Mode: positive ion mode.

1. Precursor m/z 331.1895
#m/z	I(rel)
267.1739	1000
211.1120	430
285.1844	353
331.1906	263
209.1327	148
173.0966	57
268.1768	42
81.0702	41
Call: [M+H]+ of C20H26O4; a weak lead is 15-Hydroxy-7-oxodehydroabietic acid, CC(C)(O)c1ccc2c(c1)C(=O)CC1C(C)(C(=O)O)CCCC21C or something close to it. Likely class: Prenol lipids. RT = 229 s.
Structure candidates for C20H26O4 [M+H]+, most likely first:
- 15-Hydroxy-7-oxodehydroabietic acid, CC(C)(O)c1ccc2c(c1)C(=O)CC1C(C)(C(=O)O)CCCC21C (24%)
- C=C(CO)c1ccc2c(c1)C(O)CC1C(C)(C(=O)O)CCCC21C (12%)
- none of these (64%)
Annotated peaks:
- 81.0702: C6H9+
- 173.0966: C12H13O+ (loss of C8H14O3)
- 209.1327: C16H17+ (loss of C4H10O4)
- 211.1120: C15H15O+ (loss of C5H12O3)
- 267.1739: C19H23O+ (loss of CH2O2 + H2O)
- 285.1844: C19H25O2+ (loss of CH2O2)
- 331.1906: C20H27O4+ precursor

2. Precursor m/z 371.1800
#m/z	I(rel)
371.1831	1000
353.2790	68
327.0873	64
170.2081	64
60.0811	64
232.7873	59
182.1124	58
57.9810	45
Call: Ion formula probably C20H28NaO5+. This scan alone may not settle the call. RT = 230 s

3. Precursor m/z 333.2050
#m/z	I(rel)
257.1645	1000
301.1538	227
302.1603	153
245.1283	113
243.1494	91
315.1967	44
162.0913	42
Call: The ion is C20H29O4+. This scan alone may not settle the call. Some main peaks are unassigned, so the spectrum may be mixed. RT = 232 s

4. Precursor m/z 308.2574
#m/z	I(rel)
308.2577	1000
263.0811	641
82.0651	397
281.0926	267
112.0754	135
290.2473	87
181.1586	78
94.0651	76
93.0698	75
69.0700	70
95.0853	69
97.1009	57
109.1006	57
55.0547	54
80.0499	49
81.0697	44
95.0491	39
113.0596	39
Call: The ion is C19H34NO2+. This scan alone may not settle the call. RT = 232 s.
Structure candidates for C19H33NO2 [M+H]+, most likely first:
- CCC=C(C)C(O)CC(C)C=C1CN2CCCC2C(C)(O)C1 (13%)
- 3-methyl-4-tridecyl-1H-pyrrole-2-carboxylic acid, CCCCCCCCCCCCCc1c[nH]c(C(=O)O)c1C (7%)
- COC(C(C)C(C)C(O)C1=CCC(C)C=C1)C1CCCN1C (6%)
- none of these (74%)
Annotated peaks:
- 55.0547: C4H7+
- 69.0700: C5H9+
- 80.0499: C5H6N+
- 81.0697: C6H9+
- 82.0651: C5H8N+
- 93.0698: C7H9+
- 94.0651: C6H8N+
- 95.0491: C6H7O+
- 95.0853: C7H11+
- 97.1009: C7H13+
- 109.1006: C8H13+ (loss of C11H21NO2)
- 112.0754: C6H10NO+ (loss of C13H24O)
- 113.0596: C6H9O2+ (loss of C13H25N)
- 181.1586: C12H21O+ (loss of C7H13NO)
- 290.2473: C19H32NO+ (loss of H2O)
- 308.2577: C19H34NO2+ precursor

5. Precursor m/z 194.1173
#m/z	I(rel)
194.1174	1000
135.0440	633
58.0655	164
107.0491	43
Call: [M]+ of C11H16NO2; best candidate, uncertain: (4-carboxyphenyl)methyl-trimethylazanium, C[N+](C)(C)Cc1ccc(C(=O)O)cc1. RT = 233 s.
Structure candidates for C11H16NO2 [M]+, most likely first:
- (4-carboxyphenyl)methyl-trimethylazanium, C[N+](C)(C)Cc1ccc(C(=O)O)cc1 (57%)
- (3-carboxyphenyl)methyl-trimethylazanium, C[N+](C)(C)Cc1cccc(C(=O)O)c1 (6%)
- none of these (37%)
Annotated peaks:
- 58.0655: C3H8N+ (loss of C8H8O2)
- 107.0491: C7H7O+ (loss of C4H9NO)
- 135.0440: C8H7O2+ (loss of C3H9N)
- 194.1174: C11H16NO2+ precursor

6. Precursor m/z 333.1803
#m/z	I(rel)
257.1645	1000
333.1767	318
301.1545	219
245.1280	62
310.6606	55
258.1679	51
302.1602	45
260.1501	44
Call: Ion formula probably C18H25N2O4+. RT = 233 s.
Annotated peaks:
- 245.1280: C14H17N2O2+ (loss of C4H8O2)
- 257.1645: C16H21N2O+ (loss of C2H4O3)
- 301.1545: C17H21N2O3+ (loss of CH4O)
- 333.1767: C18H25N2O4+ precursor

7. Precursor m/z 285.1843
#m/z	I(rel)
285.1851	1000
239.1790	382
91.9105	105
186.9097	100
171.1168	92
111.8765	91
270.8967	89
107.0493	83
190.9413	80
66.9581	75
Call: Ion formula probably C19H25O2+. RT = 235 s.
Annotated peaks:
- 107.0493: C7H7O+ (loss of C12H18O)
- 171.1168: C13H15+ (loss of C6H10O2)
- 239.1790: C18H23+ (loss of CH2O2)
- 285.1851: C19H25O2+ precursor

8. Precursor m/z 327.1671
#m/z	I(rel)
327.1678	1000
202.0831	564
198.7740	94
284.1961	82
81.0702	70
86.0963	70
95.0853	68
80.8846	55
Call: Ion formula probably C17H24N2NaO3+. RT = 236 s.
Annotated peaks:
- 81.0702: C6H9+
- 86.0963: C5H12N+
- 95.0853: C7H11+
- 202.0831: C10H13NNaO2+ (loss of C7H11NO)
- 327.1678: C17H24N2NaO3+ precursor

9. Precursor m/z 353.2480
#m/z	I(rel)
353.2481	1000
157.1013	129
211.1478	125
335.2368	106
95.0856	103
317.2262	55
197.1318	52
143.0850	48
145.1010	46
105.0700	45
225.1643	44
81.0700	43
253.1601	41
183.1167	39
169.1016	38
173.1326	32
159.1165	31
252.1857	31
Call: Ion formula probably C24H33O2+. RT = 236 s.
Structure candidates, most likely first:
- CC(CCC(=O)O)C1CCC2C3C(O)C=C4CC(O)C=CC4(C)C3CCC12C as [M+H-2H2O]+ (in silico) (6%)
- CC(C=CC(=O)O)C1CCC2C3C=CC4=CC=CCC4(C)C3CCC12C as [M+H]+ (3%)
- 3-Oxo-5beta-chola-8(14),11-dien-24-oic Acid, CC(CCC(=O)O)C1CCC2=C3CCC4CC(=O)CCC4(C)C3C=CC21C as [M+H-H2O]+ (3%)
- none of these (88%)
Annotated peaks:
- 81.0700: C6H9+
- 95.0856: C7H11+
- 105.0700: C8H9+
- 143.0850: C11H11+
- 145.1010: C11H13+
- 157.1013: C12H13+ (loss of C12H20O2)
- 159.1165: C12H15+ (loss of C12H18O2)
- 169.1016: C13H13+ (loss of C11H20O2)
- 173.1326: C13H17+ (loss of C11H16O2)
- 183.1167: C14H15+ (loss of C10H18O2)
- 197.1318: C15H17+ (loss of C9H16O2)
- 211.1478: C16H19+ (loss of C8H14O2)
- 225.1643: C17H21+ (loss of C7H12O2)
- 317.2262: C24H29+ (loss of 2 H2O)
- 335.2368: C24H31O+ (loss of H2O)
- 353.2481: C24H33O2+ precursor

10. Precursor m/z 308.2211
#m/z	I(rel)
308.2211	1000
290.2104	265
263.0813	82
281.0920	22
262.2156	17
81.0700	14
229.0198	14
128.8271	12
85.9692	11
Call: The ion is C18H30NO3+. This scan alone may not settle the call. RT = 237 s.
Structure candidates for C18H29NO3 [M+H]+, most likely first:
- O=C(O)CC1(CN2CC3(CCCCC3)CC2=O)CCCCC1 (22%)
- none of these (78%)
Annotated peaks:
- 81.0700: C6H9+
- 262.2156: C17H28NO+ (loss of CH2O2)
- 290.2104: C18H28NO2+ (loss of H2O)
- 308.2211: C18H30NO3+ precursor

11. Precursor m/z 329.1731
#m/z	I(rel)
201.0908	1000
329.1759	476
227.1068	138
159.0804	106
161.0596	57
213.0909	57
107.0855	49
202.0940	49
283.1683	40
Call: C20H25O4+; most likely C20H24O4 as [M+H]+. No structure assigned. RT = 237 s.
Structure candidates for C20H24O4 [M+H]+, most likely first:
- CC1OC(=O)c2cc3c(cc21)CCC1C(C)(C(=O)O)CCCC31C (10%)
- none of these (90%)
Annotated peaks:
- 107.0855: C8H11+
- 159.0804: C11H11O+ (loss of C9H14O3)
- 161.0596: C10H9O2+ (loss of C10H16O2)
- 201.0908: C13H13O2+ (loss of C7H12O2)
- 213.0909: C14H13O2+ (loss of C6H12O2)
- 227.1068: C15H15O2+ (loss of C5H10O2)
- 283.1683: C19H23O2+ (loss of CH2O2)
- 329.1759: C20H25O4+ precursor

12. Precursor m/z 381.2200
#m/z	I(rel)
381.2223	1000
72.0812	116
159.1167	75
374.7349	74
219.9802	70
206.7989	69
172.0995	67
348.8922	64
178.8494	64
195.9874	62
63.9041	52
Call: C20H33N2O3S+; most likely C20H32N2O3S as [M+H]+. No structure assigned. RT = 238 s

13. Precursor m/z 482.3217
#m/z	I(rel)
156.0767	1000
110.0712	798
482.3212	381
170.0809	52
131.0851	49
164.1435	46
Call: Ion formula probably C25H44N3O6+. This scan alone may not settle the call. RT = 243 s.
Annotated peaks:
- 110.0712: C5H8N3+
- 131.0851: C10H11+
- 156.0767: C6H10N3O2+
- 164.1435: C11H18N+
- 170.0809: C8H12NO3+
- 482.3212: C25H44N3O6+ precursor

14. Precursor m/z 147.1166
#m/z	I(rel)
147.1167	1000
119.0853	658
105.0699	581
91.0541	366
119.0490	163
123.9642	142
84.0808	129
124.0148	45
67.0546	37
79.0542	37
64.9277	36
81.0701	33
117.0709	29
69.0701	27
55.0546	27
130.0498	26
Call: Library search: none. No formula scored well. Mass differences fit C2H4 to 119.0853, C3H6 to 105.0699, C4H8 to 91.0541. By mass alone: 119.0853 C9H11+, 105.0699 C8H9+, 91.0541 C7H7+, 79.0542 C6H7+, 67.0546 C5H7+. Often a marker: 91.0541 (benzyl or tropylium); isomers are possible. RT = 243 s

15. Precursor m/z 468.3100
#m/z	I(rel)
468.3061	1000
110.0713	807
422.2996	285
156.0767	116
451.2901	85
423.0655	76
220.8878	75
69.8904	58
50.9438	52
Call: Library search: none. No formula scored well. By mass alone: 156.0767 C6H10N3O2+, 110.0713 C5H8N3+. Often a marker: 110.0713 (histidine immonium); isomers are possible. RT = 244 s

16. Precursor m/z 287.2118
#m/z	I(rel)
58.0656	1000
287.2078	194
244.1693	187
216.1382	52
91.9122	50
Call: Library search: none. Ranked ion formulas (unconfirmed): C18H27N2O+ (74% of fragment height). Top candidate: [M+H]+ of C18H26N2O. Assuming C18H27N2O+: fragment formulas: 244.1693 C16H22NO+, 216.1382 C14H18NO+, 58.0656 C3H8N+. RT = 245 s

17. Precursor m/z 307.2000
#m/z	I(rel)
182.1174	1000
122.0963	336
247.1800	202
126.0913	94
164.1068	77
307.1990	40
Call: Ion formula probably C17H27N2O3+. RT = 245 s.
Annotated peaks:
- 122.0963: C8H12N+ (loss of C9H15NO3)
- 126.0913: C7H12NO+ (loss of C10H15NO2)
- 164.1068: C10H14NO+ (loss of C7H13NO2)
- 182.1174: C10H16NO2+ (loss of C7H11NO)
- 247.1800: C15H23N2O+ (loss of C2H4O2)
- 307.1990: C17H27N2O3+ precursor

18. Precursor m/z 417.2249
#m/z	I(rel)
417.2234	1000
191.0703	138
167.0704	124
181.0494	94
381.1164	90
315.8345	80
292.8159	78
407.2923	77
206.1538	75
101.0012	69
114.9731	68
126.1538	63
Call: Ion formula probably C22H34NaO6+. This scan alone may not settle the call. RT = 246 s

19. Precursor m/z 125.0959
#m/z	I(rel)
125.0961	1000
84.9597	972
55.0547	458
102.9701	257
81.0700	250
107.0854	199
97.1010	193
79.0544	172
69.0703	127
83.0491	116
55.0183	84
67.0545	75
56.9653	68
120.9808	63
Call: C8H13O+; most likely C8H12O as [M+H]+. No structure assigned. RT = 247 s.
Structure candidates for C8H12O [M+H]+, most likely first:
- 3,5-Dimethyl-2-cyclohexen-1-one, CC1=CC(=O)CC(C)C1 (4%)
- 3,4-dimethylcyclohex-2-en-1-one, CC1=CC(=O)CCC1C (4%)
- 2,5-dimethylcyclohex-2-en-1-one, CC1=CCC(C)CC1=O (4%)
- none of these (88%)
Annotated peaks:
- 55.0183: C3H3O+ (loss of C5H10)
- 55.0547: C4H7+ (loss of C4H6O)
- 67.0545: C5H7+ (loss of C3H6O)
- 69.0703: C5H9+ (loss of C3H4O)
- 79.0544: C6H7+ (loss of C2H6O)
- 81.0700: C6H9+ (loss of C2H4O)
- 83.0491: C5H7O+ (loss of C3H6)
- 97.1010: C7H13+ (loss of CO)
- 107.0854: C8H11+ (loss of H2O)
- 125.0961: C8H13O+ precursor

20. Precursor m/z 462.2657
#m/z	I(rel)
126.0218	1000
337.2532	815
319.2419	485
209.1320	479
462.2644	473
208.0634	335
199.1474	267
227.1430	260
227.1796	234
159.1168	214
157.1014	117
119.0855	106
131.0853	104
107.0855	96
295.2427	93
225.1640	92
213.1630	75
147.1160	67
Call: Ion formula probably C26H40NO4S+. RT = 248 s.
Annotated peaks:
- 107.0855: C8H11+
- 119.0855: C9H11+
- 126.0218: C2H8NO3S+
- 131.0853: C10H11+
- 147.1160: C11H15+
- 157.1014: C12H13+
- 159.1168: C12H15+
- 199.1474: C15H19+
- 208.0634: C7H14NO4S+
- 209.1320: C16H17+
- 213.1630: C16H21+
- 225.1640: C17H21+
- 227.1430: C16H19O+
- 227.1796: C17H23+
- 295.2427: C22H31+ (loss of C4H9NO4S)
- 319.2419: C24H31+ (loss of C2H9NO4S)
- 337.2532: C24H33O+ (loss of C2H7NO3S)
- 462.2644: C26H40NO4S+ precursor

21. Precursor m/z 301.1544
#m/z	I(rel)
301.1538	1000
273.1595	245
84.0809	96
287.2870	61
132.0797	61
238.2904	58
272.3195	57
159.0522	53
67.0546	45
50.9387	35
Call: Ion formula probably C17H21N2O3+. RT = 248 s.
Annotated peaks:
- 67.0546: C5H7+
- 84.0809: C5H10N+
- 132.0797: C9H10N+ (loss of C8H11NO3)
- 273.1595: C16H21N2O2+ (loss of CO)
- 301.1538: C17H21N2O3+ precursor

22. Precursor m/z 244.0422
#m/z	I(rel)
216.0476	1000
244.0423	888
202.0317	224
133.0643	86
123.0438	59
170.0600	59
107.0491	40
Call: Ion formula probably C13H10NO2S+. RT = 252 s.
Annotated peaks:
- 107.0491: C7H7O+ (loss of C6H3NOS)
- 123.0438: C7H7O2+ (loss of C6H3NS)
- 170.0600: C11H8NO+ (loss of C2H2OS)
- 202.0317: C11H8NOS+ (loss of C2H2O)
- 216.0476: C12H10NOS+ (loss of CO)
- 244.0423: C13H10NO2S+ precursor

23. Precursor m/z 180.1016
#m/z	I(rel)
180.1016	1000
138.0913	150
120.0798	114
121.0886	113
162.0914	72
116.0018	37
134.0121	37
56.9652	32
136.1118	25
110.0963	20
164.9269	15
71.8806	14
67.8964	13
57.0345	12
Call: The ion is C10H14NO2+. This scan alone may not settle the call. RT = 254 s.
Annotated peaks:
- 110.0963: C7H12N+ (loss of C3H2O2)
- 120.0798: C8H10N+ (loss of C2H4O2)
- 121.0886: C8H11N+•
- 136.1118: C9H14N+ (loss of CO2)
- 138.0913: C8H12NO+ (loss of C2H2O)
- 162.0914: C10H12NO+ (loss of H2O)
- 180.1016: C10H14NO2+ precursor

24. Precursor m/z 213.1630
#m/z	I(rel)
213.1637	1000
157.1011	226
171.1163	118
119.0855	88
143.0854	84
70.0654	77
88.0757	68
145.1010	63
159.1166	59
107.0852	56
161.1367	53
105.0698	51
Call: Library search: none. No formula scored well. Mass differences fit C3H6 to 171.1163, C4H8 to 157.1011, C5H8 to 145.1010. By mass alone: 171.1163 C13H15+, 159.1166 C12H15+, 157.1011 C12H13+, 145.1010 C11H13+, 143.0854 C11H11+, 119.0855 C9H11+, 107.0852 C8H11+, 105.0698 C8H9+. RT = 258 s

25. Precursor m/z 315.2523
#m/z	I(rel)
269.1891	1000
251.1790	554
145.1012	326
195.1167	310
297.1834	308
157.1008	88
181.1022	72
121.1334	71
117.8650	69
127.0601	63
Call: The ion is C18H35O4+. Another ion of the same compound would help confirm this. Some main peaks are unassigned, so the spectrum may be mixed. RT = 262 s

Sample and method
Organism: Mus musculus
MS platform: Q Exactive
Material: feces
Method: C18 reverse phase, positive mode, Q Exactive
Latitude and longitude as deposited: 40.10 N, 107.25 W
Setting: chronic disruption of rhythms
Social defeat: SHC
Time: day 48
Treatment: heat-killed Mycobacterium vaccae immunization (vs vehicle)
Strain: C57BL/6N
Data set: ONR Primary - Stool
